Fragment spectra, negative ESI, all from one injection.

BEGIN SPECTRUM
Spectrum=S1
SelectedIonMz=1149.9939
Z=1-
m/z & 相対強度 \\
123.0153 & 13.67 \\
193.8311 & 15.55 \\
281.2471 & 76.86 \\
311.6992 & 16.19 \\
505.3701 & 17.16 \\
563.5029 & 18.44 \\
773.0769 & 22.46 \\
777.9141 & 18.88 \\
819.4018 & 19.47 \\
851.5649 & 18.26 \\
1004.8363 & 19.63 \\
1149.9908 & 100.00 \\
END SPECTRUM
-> Tentative composition C72H134NaO8-. This ion alone may not settle the call. tR 7.9 min. Collision energy 35.

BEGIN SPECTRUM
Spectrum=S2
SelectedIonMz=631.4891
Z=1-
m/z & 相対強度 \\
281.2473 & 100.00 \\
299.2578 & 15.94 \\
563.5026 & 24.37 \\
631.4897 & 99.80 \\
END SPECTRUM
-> Ion C37H68NaO6-, likely [M-H+HCOONa]- of C36H68O4; structure open. This ion alone may not settle the call. Estimated probability 0.84. tR 7.9 min. Collision energy 35.
Peak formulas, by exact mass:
- 631.4897 precursor
- 299.2578 C18H35O3-

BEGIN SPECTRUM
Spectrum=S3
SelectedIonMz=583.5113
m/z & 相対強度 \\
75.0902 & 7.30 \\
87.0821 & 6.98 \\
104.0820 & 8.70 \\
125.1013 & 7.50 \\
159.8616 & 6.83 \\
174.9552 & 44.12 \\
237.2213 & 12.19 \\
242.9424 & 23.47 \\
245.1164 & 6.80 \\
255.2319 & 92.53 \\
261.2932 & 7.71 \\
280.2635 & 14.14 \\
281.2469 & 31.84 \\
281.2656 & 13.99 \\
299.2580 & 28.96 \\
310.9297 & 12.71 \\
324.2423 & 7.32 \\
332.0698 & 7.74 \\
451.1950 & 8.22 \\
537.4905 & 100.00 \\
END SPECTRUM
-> Tentatively the lipid Cer 34:1;O2 (C34H67NO3, [M+HCOO]-). What was isolated is the M+1 isotope of that ion. Estimated probability 0.62. tR 7.9 min. Collision energy 35.

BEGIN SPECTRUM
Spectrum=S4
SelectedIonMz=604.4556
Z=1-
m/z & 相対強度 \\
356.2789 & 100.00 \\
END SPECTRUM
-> Candidate ion formulas, none certain: C36H62NO6- (score 0.71, explains 87%). The first would be C36H63NO6 as [M-H]-. tR 7.9 min. Collision energy 35.

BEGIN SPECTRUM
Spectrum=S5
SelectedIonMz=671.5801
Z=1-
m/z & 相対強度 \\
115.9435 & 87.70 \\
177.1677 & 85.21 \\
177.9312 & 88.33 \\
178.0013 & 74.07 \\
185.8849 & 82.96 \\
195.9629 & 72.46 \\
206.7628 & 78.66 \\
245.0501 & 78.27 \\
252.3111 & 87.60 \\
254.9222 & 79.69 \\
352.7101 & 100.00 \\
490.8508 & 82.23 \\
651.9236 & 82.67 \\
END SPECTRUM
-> Reads as inorganic or metal-containing ion. Estimated probability 0.65. tR 8.0 min. Collision energy 35.

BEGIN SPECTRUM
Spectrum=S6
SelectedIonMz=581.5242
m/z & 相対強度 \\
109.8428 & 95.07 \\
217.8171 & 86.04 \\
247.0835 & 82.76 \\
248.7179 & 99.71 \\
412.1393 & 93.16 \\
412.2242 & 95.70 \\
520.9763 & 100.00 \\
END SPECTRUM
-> Tentative composition C35H69N2O4-. A better scan would help confirm this. Some main peaks are unassigned, so the spectrum may be mixed. tR 8.0 min. Collision energy 35.

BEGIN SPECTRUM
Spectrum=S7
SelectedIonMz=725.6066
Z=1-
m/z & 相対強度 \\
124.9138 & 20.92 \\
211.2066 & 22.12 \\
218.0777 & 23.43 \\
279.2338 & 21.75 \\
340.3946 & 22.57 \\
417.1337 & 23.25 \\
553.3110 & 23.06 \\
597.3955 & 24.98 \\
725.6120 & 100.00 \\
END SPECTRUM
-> Tentative composition C47H81O5-. A better scan would help confirm this. tR 8.0 min. Collision energy 35.

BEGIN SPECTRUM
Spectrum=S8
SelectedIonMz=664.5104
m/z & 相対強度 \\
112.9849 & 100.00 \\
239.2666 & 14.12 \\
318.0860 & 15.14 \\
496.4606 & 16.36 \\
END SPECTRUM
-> Tentative composition C37H71NNaO7-. This ion alone may not settle the call. Estimated probability 0.89. tR 8.1 min. Collision energy 35.
Peak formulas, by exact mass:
- 112.9849 C2H2NaO4-

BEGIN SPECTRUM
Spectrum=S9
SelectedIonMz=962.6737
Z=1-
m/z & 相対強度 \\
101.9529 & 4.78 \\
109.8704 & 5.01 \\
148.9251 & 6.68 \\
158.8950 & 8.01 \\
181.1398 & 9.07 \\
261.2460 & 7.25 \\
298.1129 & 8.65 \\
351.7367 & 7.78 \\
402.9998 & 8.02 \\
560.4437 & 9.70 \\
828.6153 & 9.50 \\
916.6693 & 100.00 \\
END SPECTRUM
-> Tentative composition C51H96NO15-. A better scan would help confirm this. Estimated probability 0.74. tR 8.2 min. Collision energy 35.
Peak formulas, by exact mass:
- 916.6693 C50H94NO13- loss of CH2O2
- 828.6153 C46H86NO11-
- 298.1129 C10H20NO9-

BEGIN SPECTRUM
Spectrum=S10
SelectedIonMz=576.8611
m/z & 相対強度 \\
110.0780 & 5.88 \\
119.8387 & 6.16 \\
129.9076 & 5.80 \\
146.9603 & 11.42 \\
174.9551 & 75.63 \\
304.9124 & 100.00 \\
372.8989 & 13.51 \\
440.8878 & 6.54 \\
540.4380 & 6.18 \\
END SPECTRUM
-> Reads as inorganic or metal-containing ion. Estimated probability 0.80. tR 8.2 min. Collision energy 35.

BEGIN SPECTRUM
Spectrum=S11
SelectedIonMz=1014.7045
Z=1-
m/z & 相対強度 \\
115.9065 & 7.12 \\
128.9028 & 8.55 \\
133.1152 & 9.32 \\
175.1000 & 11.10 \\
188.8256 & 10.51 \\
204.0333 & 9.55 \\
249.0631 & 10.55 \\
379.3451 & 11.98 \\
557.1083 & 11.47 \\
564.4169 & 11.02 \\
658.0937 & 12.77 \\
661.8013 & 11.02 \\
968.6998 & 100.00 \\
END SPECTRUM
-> Tentative composition C59H101NO10P-. A better scan would help confirm this. Estimated probability 0.72. tR 8.2 min. Collision energy 35.
Peak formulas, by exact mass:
- 968.6998 C58H99NO8P- loss of CH2O2
- 564.4169 C33H59NO4P-

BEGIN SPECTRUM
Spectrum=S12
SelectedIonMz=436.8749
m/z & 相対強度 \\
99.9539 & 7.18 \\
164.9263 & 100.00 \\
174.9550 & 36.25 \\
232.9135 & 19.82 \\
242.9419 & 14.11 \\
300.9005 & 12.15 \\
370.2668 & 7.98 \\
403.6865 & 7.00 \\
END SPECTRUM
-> Reads as inorganic or metal-containing ion. Estimated probability 0.80. tR 8.2 min. Collision energy 35.

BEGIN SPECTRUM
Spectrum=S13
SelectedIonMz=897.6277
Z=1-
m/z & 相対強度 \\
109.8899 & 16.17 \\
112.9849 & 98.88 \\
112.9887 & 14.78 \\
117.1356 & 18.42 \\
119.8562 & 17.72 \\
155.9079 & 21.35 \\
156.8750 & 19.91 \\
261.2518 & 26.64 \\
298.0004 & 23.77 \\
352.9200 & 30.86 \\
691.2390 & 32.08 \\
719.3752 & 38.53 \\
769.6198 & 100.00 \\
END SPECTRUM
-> Tentative composition C47H91N2NaO10P-. This ion alone may not settle the call. Estimated probability 0.55. tR 8.2 min. Collision energy 35.
Peak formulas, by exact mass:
- 261.2518 C14H33N2O2-
- 112.9849 C2H2NaO4-

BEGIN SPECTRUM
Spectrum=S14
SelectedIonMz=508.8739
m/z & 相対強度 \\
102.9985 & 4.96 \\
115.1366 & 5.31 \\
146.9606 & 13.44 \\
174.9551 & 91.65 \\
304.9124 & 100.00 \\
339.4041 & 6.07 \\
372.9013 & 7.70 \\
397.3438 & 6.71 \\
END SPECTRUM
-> Reads as inorganic or metal-containing ion. Estimated probability 0.80. The spectrum may be mixed. tR 8.3 min. Collision energy 35.

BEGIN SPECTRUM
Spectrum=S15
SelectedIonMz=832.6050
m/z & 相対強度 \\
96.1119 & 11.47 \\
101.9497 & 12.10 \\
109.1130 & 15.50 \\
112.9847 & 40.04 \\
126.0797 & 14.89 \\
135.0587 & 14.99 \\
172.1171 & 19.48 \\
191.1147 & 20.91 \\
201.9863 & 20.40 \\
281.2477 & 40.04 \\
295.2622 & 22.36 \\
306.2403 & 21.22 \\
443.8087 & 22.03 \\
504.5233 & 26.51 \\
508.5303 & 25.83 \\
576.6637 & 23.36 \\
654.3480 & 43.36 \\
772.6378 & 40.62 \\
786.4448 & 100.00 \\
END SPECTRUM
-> Tentative composition C45H87NO10P-. Some main peaks are unassigned, so the spectrum may be mixed. The spectrum may be mixed. tR 8.3 min. Collision energy 35.

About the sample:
Species: Homo sapiens
Mass spectrometer: Obitrap ID-X Tribrid
Method: HILIC, negative ESI, metabolomics
Time: 790 days post-mortem
Material: tibial bone
Decomposition stage: Skeletonised
Clinical group: deceased body donor
Project: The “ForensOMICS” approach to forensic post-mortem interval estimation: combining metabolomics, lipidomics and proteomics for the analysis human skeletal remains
